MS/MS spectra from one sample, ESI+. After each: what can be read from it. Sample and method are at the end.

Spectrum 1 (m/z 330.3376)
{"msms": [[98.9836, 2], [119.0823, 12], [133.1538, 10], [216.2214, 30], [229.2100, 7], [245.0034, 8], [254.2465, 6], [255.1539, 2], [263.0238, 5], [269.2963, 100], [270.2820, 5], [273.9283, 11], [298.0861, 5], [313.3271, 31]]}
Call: Tentative composition C20H44NO2+. Some main peaks are unassigned, so the spectrum may be mixed. Retention time: 13.3 min.

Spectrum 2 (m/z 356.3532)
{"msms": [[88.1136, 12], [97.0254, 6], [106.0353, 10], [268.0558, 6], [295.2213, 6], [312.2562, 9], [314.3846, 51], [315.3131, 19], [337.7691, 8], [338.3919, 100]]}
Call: Tentative composition C22H46NO2+. This scan alone may not settle the call. Some main peaks are unassigned, so the spectrum may be mixed. Retention time: 13.3 min.

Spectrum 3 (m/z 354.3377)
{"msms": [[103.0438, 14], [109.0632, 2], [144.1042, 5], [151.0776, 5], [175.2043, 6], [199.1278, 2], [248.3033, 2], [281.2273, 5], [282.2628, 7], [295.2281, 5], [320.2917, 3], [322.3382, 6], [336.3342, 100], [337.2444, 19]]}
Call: Tentative composition C22H44NO2+. This scan alone may not settle the call. Some main peaks are unassigned, so the spectrum may be mixed. Retention time: 13.3 min.

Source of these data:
Species: Homo sapiens
Instrument: LTQ Orbitrap Velos
Preparation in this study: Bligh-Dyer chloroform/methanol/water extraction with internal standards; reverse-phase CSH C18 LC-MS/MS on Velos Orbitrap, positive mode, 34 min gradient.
This injection: strain: HEK293T; treatment: viral protein NSP9 plasmid; time: 48 h; material: cells
Study: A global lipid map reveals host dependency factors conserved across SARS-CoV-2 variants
